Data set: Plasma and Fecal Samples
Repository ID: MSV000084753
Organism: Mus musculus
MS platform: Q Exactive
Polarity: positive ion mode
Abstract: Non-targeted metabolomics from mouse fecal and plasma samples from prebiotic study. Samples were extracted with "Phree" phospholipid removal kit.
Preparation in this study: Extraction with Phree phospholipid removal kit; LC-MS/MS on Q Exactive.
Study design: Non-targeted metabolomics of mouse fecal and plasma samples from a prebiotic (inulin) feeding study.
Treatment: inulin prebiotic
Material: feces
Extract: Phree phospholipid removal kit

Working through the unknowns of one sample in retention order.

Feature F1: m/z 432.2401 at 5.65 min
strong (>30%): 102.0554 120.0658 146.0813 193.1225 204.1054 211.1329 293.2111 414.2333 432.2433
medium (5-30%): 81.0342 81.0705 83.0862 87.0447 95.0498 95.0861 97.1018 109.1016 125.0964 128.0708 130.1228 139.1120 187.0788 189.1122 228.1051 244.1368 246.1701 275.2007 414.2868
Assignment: Tentative composition C21H38NO6S+. A better scan would help confirm this. (p = 0.70).
Fragment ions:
- 432.2433 C21H38NO6S+ (precursor)
- 414.2333 C21H36NO5S+ (loss of H2O)
- 293.2111 C18H29O3+
- 275.2007 C18H27O2+
- 246.1701 C12H24NO4+
- 244.1368 C12H22NO2S+
- 228.1051 C11H18NO2S+
- 211.1329 C12H19O3+
- 204.1054 C9H18NO2S+
- 193.1225 C12H17O2+
- 189.1122 C9H17O4+
- 187.0788 C9H15O2S+
- 146.0813 C6H12NO3+
- 139.1120 C9H15O+
- 130.1228 C7H16NO+
- 128.0708 C6H10NO2+
- 125.0964 C8H13O+
- 120.0658 C4H10NO3+
- 109.1016 C8H13+
- 102.0554 C4H8NO2+
- 97.1018 C7H13+
- 95.0861 C7H11+
- 95.0498 C6H7O+
- 87.0447 C4H7O2+
- 83.0862 C6H11+
- 81.0705 C6H9+
- 81.0342 C5H5O+

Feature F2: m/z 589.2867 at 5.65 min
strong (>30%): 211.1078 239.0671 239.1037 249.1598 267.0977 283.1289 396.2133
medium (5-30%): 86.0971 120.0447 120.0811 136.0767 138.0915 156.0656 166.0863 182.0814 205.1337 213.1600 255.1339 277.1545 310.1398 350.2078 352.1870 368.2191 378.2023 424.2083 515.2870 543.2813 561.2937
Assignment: Tentative composition C29H41N4O9+. (p = 0.50).
Fragment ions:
- 561.2937 C28H41N4O8+ (loss of CO)
- 543.2813 C28H39N4O7+ (loss of CH2O2)
- 515.2870 C27H39N4O6+ (loss of C2H2O3)
- 424.2083 C20H30N3O7+
- 396.2133 C19H30N3O6+
- 378.2023 C19H28N3O5+
- 368.2191 C18H30N3O5+
- 352.1870 C17H26N3O5+
- 350.2078 C18H28N3O4+
- 310.1398 C14H20N3O5+
- 283.1289 C13H19N2O5+
- 277.1545 C15H21N2O3+
- 267.0977 C12H15N2O5+
- 255.1339 C12H19N2O4+
- 249.1598 C14H21N2O2+
- 239.1037 C11H15N2O4+
- 239.0671 C10H11N2O5+
- 213.1600 C11H21N2O2+
- 211.1078 C10H15N2O3+
- 205.1337 C12H17N2O+
- 182.0814 C9H12NO3+
- 166.0863 C9H12NO2+
- 156.0656 C7H10NO3+
- 138.0915 C8H12NO+
- 136.0767 C8H10NO+
- 120.0811 C8H10N+
- 120.0447 C7H6NO+
- 86.0971 C5H12N+

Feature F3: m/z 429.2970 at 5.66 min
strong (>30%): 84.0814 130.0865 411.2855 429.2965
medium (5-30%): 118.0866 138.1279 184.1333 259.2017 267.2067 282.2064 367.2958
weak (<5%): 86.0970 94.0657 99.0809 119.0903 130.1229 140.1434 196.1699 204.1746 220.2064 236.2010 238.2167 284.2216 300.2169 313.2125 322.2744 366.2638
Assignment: Formula candidates: C22H41N2O6+ 0.87. If right, neutral C22H40N2O6, [M+H]+. If C22H41N2O6+: assigned ions: 411.2855 C22H39N2O5+, 367.2958 C21H39N2O3+, 366.2638 C21H36NO4+, 300.2169 C16H30NO4+, 282.2064 C16H28NO3+, 267.2067 C15H27N2O2+, 259.2017 C13H27N2O3+, 236.2010 C15H26NO+, 196.1699 C12H22NO+, 184.1333 C10H18NO2+, 138.1279 C9H16N+, 130.0865 C6H12NO2+, 118.0866 C5H12NO2+, 99.0809 C6H11O+, 84.0814 C5H10N+. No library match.

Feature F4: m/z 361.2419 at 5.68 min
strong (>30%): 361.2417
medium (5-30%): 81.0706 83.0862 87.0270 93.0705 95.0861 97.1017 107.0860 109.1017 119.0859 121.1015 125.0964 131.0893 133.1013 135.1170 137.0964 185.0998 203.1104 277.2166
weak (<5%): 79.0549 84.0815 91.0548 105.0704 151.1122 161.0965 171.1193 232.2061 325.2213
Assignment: Precursor loses 2 H2O to 325.2213. By mass alone: 151.1122 C10H15O+, 137.0964 C9H13O+, 135.1170 C10H15+, 133.1013 C10H13+, 125.0964 C8H13O+, 121.1015 C9H13+, 119.0859 C9H11+, 109.1017 C8H13+, 107.0860 C8H11+, 105.0704 C8H9+, 97.1017 C7H13+, 95.0861 C7H11+, 93.0705 C7H9+, 91.0548 C7H7+, 84.0815 C5H10N+, 83.0862 C6H11+, 81.0706 C6H9+, 79.0549 C6H7+. Commonly read as 91.0548 (benzyl or tropylium), 84.0815 (lysine or pipecolate immonium), though other structures fit. No confident formula. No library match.

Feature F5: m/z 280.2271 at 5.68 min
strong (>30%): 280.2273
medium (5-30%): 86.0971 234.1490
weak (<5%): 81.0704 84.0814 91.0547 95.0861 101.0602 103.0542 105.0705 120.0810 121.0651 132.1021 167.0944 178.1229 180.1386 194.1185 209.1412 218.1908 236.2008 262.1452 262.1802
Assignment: By mass alone: 132.1021 C6H14NO2+, 121.0651 C8H9O+, 105.0705 C8H9+, 86.0971 C5H12N+. Commonly read as 86.0971 (leucine or isoleucine immonium), though other structures fit. No confident formula. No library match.

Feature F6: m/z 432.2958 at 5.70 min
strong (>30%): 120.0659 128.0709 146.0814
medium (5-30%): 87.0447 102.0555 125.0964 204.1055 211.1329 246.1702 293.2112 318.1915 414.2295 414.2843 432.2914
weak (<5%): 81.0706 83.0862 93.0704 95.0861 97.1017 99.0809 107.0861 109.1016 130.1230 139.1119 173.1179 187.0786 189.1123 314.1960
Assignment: Likely formula C22H41NO7 ([M+H]+, ion C22H42NO7+). A better scan would help confirm this. (p = 0.86).
Fragment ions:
- 414.2843 C22H40NO6+ (loss of H2O)
- 318.1915 C15H28NO6+
- 314.1960 C16H28NO5+
- 246.1702 C12H24NO4+
- 211.1329 C12H19O3+
- 189.1123 C9H17O4+
- 173.1179 C9H17O3+
- 146.0814 C6H12NO3+
- 139.1119 C9H15O+
- 128.0709 C6H10NO2+
- 125.0964 C8H13O+
- 120.0659 C4H10NO3+
- 102.0555 C4H8NO2+
- 97.1017 C7H13+
- 87.0447 C4H7O2+
- 81.0706 C6H9+

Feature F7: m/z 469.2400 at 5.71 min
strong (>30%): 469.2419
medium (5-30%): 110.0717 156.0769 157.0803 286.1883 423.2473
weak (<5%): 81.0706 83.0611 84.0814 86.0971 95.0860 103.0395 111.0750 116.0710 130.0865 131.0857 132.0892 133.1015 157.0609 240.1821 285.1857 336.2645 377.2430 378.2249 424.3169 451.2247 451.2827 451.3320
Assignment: Tentative composition C20H33N6O7+. This spectrum alone may not be enough to confirm it. (p = 0.54).
Fragment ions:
- 469.2419 C20H33N6O7+ (precursor)
- 336.2645 C17H32N6O+•
- 286.1883 C12H24N5O3+
- 240.1821 C11H22N5O+
- 157.0609 C6H9N2O3+
- 156.0769 C6H10N3O2+
- 133.1015 C10H13+
- 131.0857 C10H11+
- 130.0865 C6H12NO2+
- 116.0710 C5H10NO2+
- 110.0717 C5H8N3+
- 103.0395 C4H7O3+
- 95.0860 C7H11+
- 86.0971 C5H12N+
- 84.0814 C5H10N+
- 83.0611 C4H7N2+
- 81.0706 C6H9+

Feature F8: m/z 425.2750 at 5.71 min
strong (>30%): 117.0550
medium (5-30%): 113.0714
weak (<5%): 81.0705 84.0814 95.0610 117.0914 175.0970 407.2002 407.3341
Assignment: Likely formula C20H40O9 ([M+H]+, ion C20H41O9+). (p = 0.71).
Fragment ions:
- 117.0550 C5H9O3+
